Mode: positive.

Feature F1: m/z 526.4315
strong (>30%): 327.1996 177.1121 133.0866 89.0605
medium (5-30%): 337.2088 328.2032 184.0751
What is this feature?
Likely formula C27H56O8 ([M+NH4]+, ion C27H60NO8+). Likely class: Organooxygen compounds. Estimated probability 0.96. Observed at 490 s.
Possible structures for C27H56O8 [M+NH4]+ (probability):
- CCCCCCCCCCCCCOCCOCCOCCOCCOCCOCCOCCO (0.19)
- CCCCCCCCCCCC(C)OCCOCCOCCOCCOCCOCCOCCO (in silico) (0.10)
- none of these (0.71)

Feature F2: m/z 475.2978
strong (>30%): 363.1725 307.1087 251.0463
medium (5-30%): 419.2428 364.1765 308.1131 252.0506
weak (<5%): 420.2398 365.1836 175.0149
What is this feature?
Likely formula C28H43O4P ([M+H]+, ion C28H44O4P+). Likely class: Organic phosphoric acids and derivatives. Estimated probability 0.89. Observed at 501 s.
Peak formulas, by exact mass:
- 251.0463 = C12H12O4P+
- 307.1087 = C16H20O4P+
- 363.1725 = C20H28O4P+
Possible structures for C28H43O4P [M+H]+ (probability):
- bis(2,4-ditert-butylphenyl) hydrogen phosphate, CC(C)(C)c1ccc(OP(=O)(O)Oc2ccc(C(C)(C)C)cc2C(C)(C)C)c(C(C)(C)C)c1 (0.30)
- bis(2,6-ditert-butylphenyl) hydrogen phosphate, CC(C)(C)c1cccc(C(C)(C)C)c1OP(=O)(O)Oc1c(C(C)(C)C)cccc1C(C)(C)C (0.07)
- CC(C)(C)CC(C)(C)c1ccc(OP(=O)(O)Oc2ccc(C(C)(C)CC(C)(C)C)cc2)cc1 (0.04)
- bis(3,5-ditert-butylphenyl) hydrogen phosphate, CC(C)(C)c1cc(OP(=O)(O)Oc2cc(C(C)(C)C)cc(C(C)(C)C)c2)cc(C(C)(C)C)c1 (0.03)
- none of these (0.56)

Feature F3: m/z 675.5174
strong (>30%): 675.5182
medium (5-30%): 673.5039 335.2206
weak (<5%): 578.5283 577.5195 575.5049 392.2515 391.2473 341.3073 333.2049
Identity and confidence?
Likely formula C39H72O7 ([M+Na]+, ion C39H72NaO7+). Estimated probability 0.74. Observed at 637 s.
Peak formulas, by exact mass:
- 391.2473 = C21H36NaO5+
- 575.5049 = C37H67O4+
- 675.5182 = precursor

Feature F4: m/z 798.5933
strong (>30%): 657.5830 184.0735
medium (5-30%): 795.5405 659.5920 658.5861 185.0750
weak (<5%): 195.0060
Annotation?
Best ion formula, uncertain: C45H83NO8P+. Observed at 548 s.

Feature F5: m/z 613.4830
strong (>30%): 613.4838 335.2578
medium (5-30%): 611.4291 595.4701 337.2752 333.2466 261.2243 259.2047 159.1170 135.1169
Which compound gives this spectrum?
The ion is C39H65O5+. A better scan would help confirm this. Observed at 551 s.

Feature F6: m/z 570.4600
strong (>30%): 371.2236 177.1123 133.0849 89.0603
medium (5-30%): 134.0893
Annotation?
The ion is C29H64NO9+. A better scan would help confirm this. Observed at 489 s.

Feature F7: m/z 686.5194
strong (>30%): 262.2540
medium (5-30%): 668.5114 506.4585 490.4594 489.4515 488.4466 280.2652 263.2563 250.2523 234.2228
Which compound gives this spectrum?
Tentatively the lipid HexCer 32:2;O3 (C38H71NO9, [M+H]+). Estimated probability 0.62. Observed at 568 s.
Peak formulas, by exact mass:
- 234.2228 = C16H28N+
- 250.2523 = C17H32N+
- 262.2540 = C18H32N+
- 488.4466 = C32H58NO2+
- 506.4585 = C32H60NO3+
- 668.5114 = C38H70NO8+ (H2O lost)

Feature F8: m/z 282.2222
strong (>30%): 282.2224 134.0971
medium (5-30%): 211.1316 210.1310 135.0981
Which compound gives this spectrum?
Tentatively N-phenyl-4-(2,4,4-trimethylpentan-2-yl)aniline, CC(C)(C)CC(C)(C)c1ccc(Nc2ccccc2)cc1 (C20H27N, [M+H]+). Likely class: Benzene and substituted derivatives. Estimated probability 0.58. Observed at 532 s.
Peak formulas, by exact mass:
- 134.0971 = C9H12N+
- 282.2224 = precursor
Possible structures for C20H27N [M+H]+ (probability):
- N-phenyl-4-(2,4,4-trimethylpentan-2-yl)aniline, CC(C)(C)CC(C)(C)c1ccc(Nc2ccccc2)cc1 (0.58)
- DBDPA, CC(C)(C)c1ccc(Nc2ccc(C(C)(C)C)cc2)cc1 (0.10)
- 4-(2-methylheptan-2-yl)-N-phenylaniline, CCCCCC(C)(C)c1ccc(Nc2ccccc2)cc1 (0.06)
- none of these (0.26)

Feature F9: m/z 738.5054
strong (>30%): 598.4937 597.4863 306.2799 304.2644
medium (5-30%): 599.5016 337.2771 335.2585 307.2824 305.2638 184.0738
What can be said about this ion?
The ion is C41H73NO8P+. Estimated probability 0.99. Observed at 640 s.
Peak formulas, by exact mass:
- 184.0738 = C5H15NO4P+
- 304.2644 = C20H34NO+
- 306.2799 = C20H36NO+
- 335.2585 = C21H35O3+
- 598.4937 = C39H66O4+•
- 599.5016 = C39H67O4+

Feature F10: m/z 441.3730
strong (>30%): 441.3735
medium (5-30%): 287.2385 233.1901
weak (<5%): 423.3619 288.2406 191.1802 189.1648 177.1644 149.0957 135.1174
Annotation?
[M+H]+ of C30H48O2, probably 11-oxo-alpha-amyrin, CC1CCC2(C)CCC3(C)C(=CC(=O)C4C5(C)CCC(O)C(C)(C)C5CCC43C)C2C1C. Likely class: Prenol lipids. Estimated probability 0.72. Observed at 567 s.
Peak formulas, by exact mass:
- 135.1174 = C10H15+
- 149.0957 = C10H13O+
- 177.1644 = C13H21+
- 189.1648 = C14H21+
- 191.1802 = C14H23+
- 233.1901 = C16H25O+
- 423.3619 = C30H47O+ (H2O lost)
- 441.3735 = precursor
Possible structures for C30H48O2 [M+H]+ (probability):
- 11-oxo-alpha-amyrin, CC1CCC2(C)CCC3(C)C(=CC(=O)C4C5(C)CCC(O)C(C)(C)C5CCC43C)C2C1C (0.72)
- 11-oxo-beta-amyrin, CC1(C)CCC2(C)CCC3(C)C(=CC(=O)C4C5(C)CCC(O)C(C)(C)C5CCC43C)C2C1 (0.16)
- none of these (0.12)

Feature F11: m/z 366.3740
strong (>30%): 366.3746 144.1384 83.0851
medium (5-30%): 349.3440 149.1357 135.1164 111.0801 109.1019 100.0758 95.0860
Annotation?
The ion is C24H48NO+. Estimated probability 0.95. Observed at 621 s.
Peak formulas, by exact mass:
- 83.0851 = C6H11+
- 95.0860 = C7H11+
- 100.0758 = C5H10NO+
- 109.1019 = C8H13+
- 111.0801 = C7H11O+
- 135.1164 = C10H15+
- 144.1384 = C8H18NO+
- 366.3746 = precursor

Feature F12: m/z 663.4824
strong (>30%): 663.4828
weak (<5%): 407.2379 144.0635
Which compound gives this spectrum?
The ion is C37H68NaO8+. A better scan would help confirm this. Observed at 562 s.

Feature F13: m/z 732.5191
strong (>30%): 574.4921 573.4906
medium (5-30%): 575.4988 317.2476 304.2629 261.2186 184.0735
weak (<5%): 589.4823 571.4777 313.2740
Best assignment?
Best ion formula, uncertain: C39H75NO9P+. Estimated probability 0.61. Observed at 573 s.
Peak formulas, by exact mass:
- 184.0735 = C5H15NO4P+
- 304.2629 = C20H34NO+
- 313.2740 = C19H37O3+
- 317.2476 = C21H33O2+
- 573.4906 = C37H65O4+
- 589.4823 = C37H65O5+

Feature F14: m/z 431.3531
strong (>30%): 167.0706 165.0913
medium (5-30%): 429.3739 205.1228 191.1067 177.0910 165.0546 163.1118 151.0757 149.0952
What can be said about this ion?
Best ion formula, uncertain: C28H47O3+. A better scan would help confirm this. Estimated probability 0.70. Observed at 642 s.
Peak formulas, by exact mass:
- 151.0757 = C9H11O2+
- 163.1118 = C11H15O+
- 165.0546 = C9H9O3+
- 165.0913 = C10H13O2+
- 167.0706 = C9H11O3+
- 177.0910 = C11H13O2+
- 191.1067 = C12H15O2+
- 205.1228 = C13H17O2+

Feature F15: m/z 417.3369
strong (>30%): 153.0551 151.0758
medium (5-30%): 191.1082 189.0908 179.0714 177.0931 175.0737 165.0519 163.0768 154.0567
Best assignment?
Formula candidates: C27H45O3+ (42% of fragment height). Assuming C27H45O3+: fragment formulas: 189.0908 C12H13O2+, 179.0714 C10H11O3+, 153.0551 C8H9O3+, 151.0758 C9H11O2+. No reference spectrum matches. Observed at 620 s.

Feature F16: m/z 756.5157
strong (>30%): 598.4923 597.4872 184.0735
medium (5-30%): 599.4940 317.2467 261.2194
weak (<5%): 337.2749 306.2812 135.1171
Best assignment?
Tentatively the lipid PE 36:4;O (C41H74NO9P, [M+H]+). Estimated probability 0.61. Observed at 550 s.
Peak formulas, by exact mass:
- 184.0735 = C5H15NO4P+
- 317.2467 = C21H33O2+

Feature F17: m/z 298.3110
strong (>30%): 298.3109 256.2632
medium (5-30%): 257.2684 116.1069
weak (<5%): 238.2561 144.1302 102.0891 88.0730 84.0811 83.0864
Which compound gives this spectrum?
Likely formula C19H39NO ([M+H]+, ion C19H40NO+). Estimated probability 0.86. Observed at 557 s.
Peak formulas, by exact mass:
- 83.0864 = C6H11+
- 116.1069 = C6H14NO+
- 256.2632 = C16H34NO+ (C3H6 lost)
- 298.3109 = precursor

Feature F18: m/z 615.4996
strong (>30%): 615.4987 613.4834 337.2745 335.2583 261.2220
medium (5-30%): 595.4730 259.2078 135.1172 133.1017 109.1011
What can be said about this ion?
The ion is C39H67O5+. Likely class: Glycerolipids. Estimated probability 0.95. Observed at 576 s.
Peak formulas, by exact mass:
- 109.1011 = C8H13+
- 133.1017 = C10H13+
- 135.1172 = C10H15+
- 261.2220 = C18H29O+
- 335.2583 = C21H35O3+
- 337.2745 = C21H37O3+
- 615.4987 = precursor

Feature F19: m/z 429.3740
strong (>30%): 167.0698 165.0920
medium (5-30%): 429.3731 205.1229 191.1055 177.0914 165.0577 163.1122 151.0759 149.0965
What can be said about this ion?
The ion is C29H49O2+. A better scan would help confirm this. Estimated probability 0.94. Observed at 641 s.
Peak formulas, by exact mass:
- 149.0965 = C10H13O+
- 151.0759 = C9H11O2+
- 163.1122 = C11H15O+
- 165.0920 = C10H13O2+
- 177.0914 = C11H13O2+
- 205.1229 = C13H17O2+
- 429.3731 = precursor

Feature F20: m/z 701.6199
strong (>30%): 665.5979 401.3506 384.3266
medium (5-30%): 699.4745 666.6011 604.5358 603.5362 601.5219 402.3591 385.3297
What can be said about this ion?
Best ion formula, uncertain: C44H81N2O4+. Estimated probability 0.67. Observed at 578 s.
Peak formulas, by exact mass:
- 384.3266 = C26H42NO+
- 402.3591 = C23H48NO4+
- 603.5362 = C39H71O4+ (C5H10N2 lost)
- 665.5979 = C44H77N2O2+ (2 H2O lost)
Possible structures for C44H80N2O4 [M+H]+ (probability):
- CCCCCCC(O)CCCCCCCCCCC(=O)NCc1cccc(CNC(=O)CCCCCCCCCCC(O)CCCCCC)c1 (0.15)
- CCCCCCC(O)CCCCCCCCCCC(=O)NCc1ccc(CNC(=O)CCCCCCCCCCC(O)CCCCCC)cc1 (0.09)
- CCCC(O)CCCCCCCCCCCCCC(=O)NCc1cccc(CNC(=O)CCCCCCCCCCCCCC(O)CCC)c1 (0.04)
- CCC(O)CCCCCCCCCCCCCCC(=O)NCc1cccc(CNC(=O)CCCCCCCCCCCCCCC(O)CC)c1 (0.03)
- CCCC(O)CCCCCCCCCCCCCC(=O)NCc1ccc(CNC(=O)CCCCCCCCCCCCCC(O)CCC)cc1 (0.03)
- none of these (0.66)

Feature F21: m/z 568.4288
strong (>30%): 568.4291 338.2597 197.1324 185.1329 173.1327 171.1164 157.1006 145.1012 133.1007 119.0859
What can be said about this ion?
Small ions: 173.1327 C13H17+, 171.1164 C13H15+, 145.1012 C11H13+, 133.1007 C10H13+, 119.0859 C9H11+. Formula: undetermined. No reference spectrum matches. Observed at 582 s.

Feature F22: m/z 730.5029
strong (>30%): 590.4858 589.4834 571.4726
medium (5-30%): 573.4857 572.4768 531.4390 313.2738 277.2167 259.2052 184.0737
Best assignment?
Best ion formula, uncertain: C39H73NO9P+. Estimated probability 0.86. Observed at 575 s.
Peak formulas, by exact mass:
- 184.0737 = C5H15NO4P+
- 259.2052 = C18H27O+
- 277.2167 = C18H29O2+
- 313.2738 = C19H37O3+
- 531.4390 = C34H59O4+
- 571.4726 = C37H63O4+
- 589.4834 = C37H65O5+

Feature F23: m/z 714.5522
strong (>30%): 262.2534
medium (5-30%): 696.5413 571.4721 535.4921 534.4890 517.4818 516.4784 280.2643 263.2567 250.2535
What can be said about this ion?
Tentatively the lipid HexCer 34:2;O3 (C40H75NO9, [M+H]+). Estimated probability 0.53. Observed at 600 s.
Peak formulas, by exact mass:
- 250.2535 = C17H32N+
- 262.2534 = C18H32N+
- 280.2643 = C18H34NO+
- 516.4784 = C34H62NO2+
- 534.4890 = C34H64NO3+
- 571.4721 = C37H63O4+
- 696.5413 = C40H74NO8+ (H2O lost)

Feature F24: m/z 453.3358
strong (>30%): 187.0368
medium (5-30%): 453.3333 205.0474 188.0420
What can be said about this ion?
Best ion formula, uncertain: C28H46NaO3+. Estimated probability 0.58. Observed at 640 s.
Peak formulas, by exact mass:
- 187.0368 = C9H8NaO3+
- 453.3333 = precursor
Possible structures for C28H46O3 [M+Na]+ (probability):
- Cc1c(O)cc2c(c1C=O)OC(C)(CCCC(C)CCCC(C)CCCC(C)C)CC2 (0.11)
- Cc1cc(O)c(C=O)c2c1OC(C)(CCCC(C)CCCC(C)CCCC(C)C)CC2 (0.10)
- CC(=O)c1c(O)ccc2c1OC(C)(CCCC(C)CCCC(C)CCCC(C)C)CC2 (0.06)
- CC(=O)c1cc2c(cc1O)OC(C)(CCCC(C)CCCC(C)CCCC(C)C)CC2 (0.04)
- none of these (0.69)

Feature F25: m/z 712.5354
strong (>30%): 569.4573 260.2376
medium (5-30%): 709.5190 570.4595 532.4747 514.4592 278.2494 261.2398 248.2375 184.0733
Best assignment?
Tentatively the lipid HexCer 34:3;O3 (C40H73NO9, [M+H]+). Estimated probability 0.71. Observed at 576 s.
Peak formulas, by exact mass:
- 184.0733 = C9H12O4+•
- 248.2375 = C17H30N+
- 260.2376 = C18H30N+
- 532.4747 = C34H62NO3+
- 569.4573 = C37H61O4+

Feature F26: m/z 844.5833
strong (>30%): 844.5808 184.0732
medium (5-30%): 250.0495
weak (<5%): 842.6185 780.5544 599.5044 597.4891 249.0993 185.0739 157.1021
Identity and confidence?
Best ion formula, uncertain: C47H84NNaO8P+. This ion alone may not settle the call. Estimated probability 0.77. Observed at 635 s.
Peak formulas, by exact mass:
- 157.1021 = C12H13+
- 250.0495 = C15H8NO3+
- 597.4891 = C39H65O4+
- 599.5044 = C39H67O4+
- 844.5808 = precursor

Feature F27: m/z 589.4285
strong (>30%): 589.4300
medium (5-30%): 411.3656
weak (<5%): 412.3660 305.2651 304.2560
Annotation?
Best ion formula, uncertain: C30H62NaO9+. This ion alone may not settle the call. Observed at 510 s.

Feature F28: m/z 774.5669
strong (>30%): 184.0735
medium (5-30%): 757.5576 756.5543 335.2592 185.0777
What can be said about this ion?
Tentatively the lipid PC 34:2;O (C42H80NO9P, [M+H]+). Estimated probability 0.78. Observed at 579 s.
Peak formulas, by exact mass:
- 184.0735 = C5H15NO4P+
- 335.2592 = C21H35O3+
- 756.5543 = C42H79NO8P+ (H2O lost)

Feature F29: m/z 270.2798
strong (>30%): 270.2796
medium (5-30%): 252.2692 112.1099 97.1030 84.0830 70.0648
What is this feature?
Likely formula C17H35NO ([M+H]+, ion C17H36NO+). Estimated probability 0.80. Observed at 570 s.
Peak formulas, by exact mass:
- 70.0648 = C4H8N+
- 252.2692 = C17H34N+ (H2O lost)
- 270.2796 = precursor
Possible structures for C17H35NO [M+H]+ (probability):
- 1-aminoheptadec-3-en-2-ol, CCCCCCCCCCCCCC=CC(O)CN (0.12)
- none of these (0.88)

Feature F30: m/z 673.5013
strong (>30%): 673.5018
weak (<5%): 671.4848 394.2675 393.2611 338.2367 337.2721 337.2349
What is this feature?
Best ion formula, uncertain: C39H70NaO7+. Observed at 606 s.
Peak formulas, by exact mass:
- 337.2349 = C18H34NaO4+
- 337.2721 = C19H38NaO3+
- 393.2611 = C21H38NaO5+
- 673.5018 = precursor

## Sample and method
Source given for the study: food metagenome
Mass spectrometer: maXis
Study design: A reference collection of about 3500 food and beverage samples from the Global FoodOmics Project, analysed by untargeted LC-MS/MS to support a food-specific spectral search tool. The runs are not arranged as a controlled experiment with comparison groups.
Material: food and beverage
Extract: ethanol
Method: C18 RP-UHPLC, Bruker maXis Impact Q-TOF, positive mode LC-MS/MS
Data set: Global Foodomics dataset 3500
Keywords: food
